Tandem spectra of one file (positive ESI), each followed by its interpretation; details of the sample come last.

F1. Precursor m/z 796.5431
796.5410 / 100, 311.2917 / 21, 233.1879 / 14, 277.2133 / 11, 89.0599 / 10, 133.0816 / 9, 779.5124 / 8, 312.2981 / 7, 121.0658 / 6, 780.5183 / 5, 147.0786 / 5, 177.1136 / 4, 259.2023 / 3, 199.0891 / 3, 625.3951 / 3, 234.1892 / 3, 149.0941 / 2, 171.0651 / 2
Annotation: Tentatively Triton X-100.13, CC(C)(C)CC(C)(C)c1ccc(OCCOCCOCCOCCOCCOCCOCCOCCOCCOCCOCCOCCOCCO)cc1 (C40H74O14, [M+NH4]+). Confidence 0.69. Observed at 14.4 min.
Peak formulas, by exact mass: 89.0599 = C4H9O2+; 147.0786 = C10H11O+; 149.0941 = C10H13O+; 171.0651 = C8H11O4+; 177.1136 = C11H15NO+•; 233.1879 = C16H25O+; 259.2023 = C18H27O+; 277.2133 = C18H29O2+; 311.2917 = C20H39O2+; 779.5124 = C40H75O14+ (NH3 lost)
Possible structures for C40H74O14 [M+NH4]+ (probability): Triton X-100.13, CC(C)(C)CC(C)(C)c1ccc(OCCOCCOCCOCCOCCOCCOCCOCCOCCOCCOCCOCCOCCO)cc1 69%; not listed 31%

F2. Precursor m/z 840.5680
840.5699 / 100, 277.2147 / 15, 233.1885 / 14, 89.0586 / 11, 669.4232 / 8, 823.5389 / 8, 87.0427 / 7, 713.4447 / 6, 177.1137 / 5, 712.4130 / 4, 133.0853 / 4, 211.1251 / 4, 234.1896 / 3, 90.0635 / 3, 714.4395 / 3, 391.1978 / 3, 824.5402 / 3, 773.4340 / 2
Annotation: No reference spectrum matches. No formula scored well. Losses from the precursor: NH3 to 823.5389. Low-mass fragments fit 89.0586 C4H9O2+, 87.0427 C4H7O2+. Observed at 14.4 min.

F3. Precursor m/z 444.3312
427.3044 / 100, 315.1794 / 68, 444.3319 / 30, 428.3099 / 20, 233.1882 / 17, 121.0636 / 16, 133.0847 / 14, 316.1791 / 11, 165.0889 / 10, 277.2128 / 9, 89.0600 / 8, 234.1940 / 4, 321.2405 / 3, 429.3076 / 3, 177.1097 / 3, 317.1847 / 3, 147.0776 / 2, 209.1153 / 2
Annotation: Likely CC(C)(C)CC(C)(C)c1ccc(OCCOCCOCCOCCOCCO)cc1 (C24H42O6, [M+NH4]+). Likely class: Benzene and substituted derivatives. Confidence 0.75. Observed at 14.3 min.
Peak formulas, by exact mass: 121.0636 = C8H9O+; 165.0889 = C10H13O2+; 233.1882 = C16H25O+ from *CCOc1ccc(C(C)(C)CC(C)(C)C)cc1; 315.1794 = C16H27O6+ from *c1ccc(OCCOCCOCCOCCOCCO)cc1; 427.3044 = C24H43O6+ (NH3 lost); 444.3319 = C24H46NO6+ (precursor)
Possible structures for C24H42O6 [M+NH4]+ (probability): CC(C)(C)CC(C)(C)c1ccc(OCCOCCOCCOCCOCCO)cc1 75%; CCCCCC(C)(C)c1ccc(OCCOCCOCCOCCOCCO)cc1 5%; not listed 20%

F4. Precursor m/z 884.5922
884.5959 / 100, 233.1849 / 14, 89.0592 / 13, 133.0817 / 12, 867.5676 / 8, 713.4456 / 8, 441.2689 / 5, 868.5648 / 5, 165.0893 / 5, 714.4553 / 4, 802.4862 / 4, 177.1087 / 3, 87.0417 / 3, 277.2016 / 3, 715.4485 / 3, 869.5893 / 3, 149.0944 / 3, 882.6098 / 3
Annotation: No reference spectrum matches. No formula scored well. Losses from the precursor: NH3 to 867.5676. Low-mass fragments fit 89.0592 C4H9O2+. Observed at 14.5 min.

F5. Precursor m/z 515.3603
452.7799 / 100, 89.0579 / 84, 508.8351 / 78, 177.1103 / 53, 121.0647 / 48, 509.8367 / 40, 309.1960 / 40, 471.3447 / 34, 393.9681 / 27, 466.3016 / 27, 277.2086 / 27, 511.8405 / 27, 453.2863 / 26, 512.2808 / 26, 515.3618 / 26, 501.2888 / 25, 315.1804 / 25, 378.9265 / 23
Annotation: Ion formula probably C28H51O8+. This scan alone may not settle the call. Much of the strong signal is not assigned to this ion. Observed at 14.4 min.

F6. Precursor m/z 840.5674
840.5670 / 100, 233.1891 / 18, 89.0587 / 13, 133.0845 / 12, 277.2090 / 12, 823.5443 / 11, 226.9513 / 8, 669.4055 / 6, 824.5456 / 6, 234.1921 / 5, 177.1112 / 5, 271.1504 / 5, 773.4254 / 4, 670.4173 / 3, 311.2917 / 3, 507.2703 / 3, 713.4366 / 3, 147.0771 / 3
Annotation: Ion formula probably C42H82NO15+. Confidence 0.58. Observed at 14.5 min.
Peak formulas, by exact mass: 89.0587 = C4H9O2+; 133.0845 = C6H13O3+; 177.1112 = C8H17O4+; 226.9513 = C3HNO11+•; 233.1891 = C16H25O+; 271.1504 = C14H23O5+; 311.2917 = C20H39O2+; 669.4055 = C32H61O14+ (C10H21NO lost); 840.5670 = C42H82NO15+ (precursor)
Possible structures for C42H78O15 [M+NH4]+ (probability): CCCCCCCCc1ccc(OCCOCCOCCOCCOCCOCCOCCOCCOCCOCCOCCOCCOCCOCCO)cc1 10%; Triton X-100.14, CC(C)(C)CC(C)(C)c1ccc(OCCOCCOCCOCCOCCOCCOCCOCCOCCOCCOCCOCCOCCOCCO)cc1 7%; not listed 83%

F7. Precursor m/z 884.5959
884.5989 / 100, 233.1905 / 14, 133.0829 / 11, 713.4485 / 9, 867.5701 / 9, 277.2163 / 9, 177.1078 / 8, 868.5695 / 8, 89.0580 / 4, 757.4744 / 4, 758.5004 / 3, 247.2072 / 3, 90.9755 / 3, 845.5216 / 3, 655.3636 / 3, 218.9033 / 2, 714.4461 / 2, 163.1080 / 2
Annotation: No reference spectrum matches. No formula scored well. Losses from the precursor: NH3 to 867.5701. Low-mass fragments fit 89.0580 C4H9O2+. Observed at 14.4 min.

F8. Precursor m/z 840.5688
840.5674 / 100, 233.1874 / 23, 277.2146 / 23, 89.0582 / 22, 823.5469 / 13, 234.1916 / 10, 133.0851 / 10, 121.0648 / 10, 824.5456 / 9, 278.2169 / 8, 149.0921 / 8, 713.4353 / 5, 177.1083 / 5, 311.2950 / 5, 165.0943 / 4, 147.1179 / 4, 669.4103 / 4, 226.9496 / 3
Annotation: Ion C42H82NO15+, likely [M+NH4]+ of C42H78O15; structure open. This scan alone may not settle the call. Confidence 0.87. Observed at 14.4 min.
Peak formulas, by exact mass: 89.0582 = C4H9O2+; 121.0648 = C8H9O+; 133.0851 = C6H13O3+; 233.1874 = C16H25O+; 277.2146 = C18H29O2+; 840.5674 = C42H82NO15+ (precursor)
Possible structures for C42H78O15 [M+NH4]+ (probability): Triton X-100.14, CC(C)(C)CC(C)(C)c1ccc(OCCOCCOCCOCCOCCOCCOCCOCCOCCOCCOCCOCCOCCOCCO)cc1 30%; CCCCCCCCc1ccc(OCCOCCOCCOCCOCCOCCOCCOCCOCCOCCOCCOCCOCCOCCO)cc1 9%; not listed 61%

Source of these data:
Source: Citrus sinensis
Instrument: maXis 4G
Material: leaf
Extract: ethanol (100%)
Data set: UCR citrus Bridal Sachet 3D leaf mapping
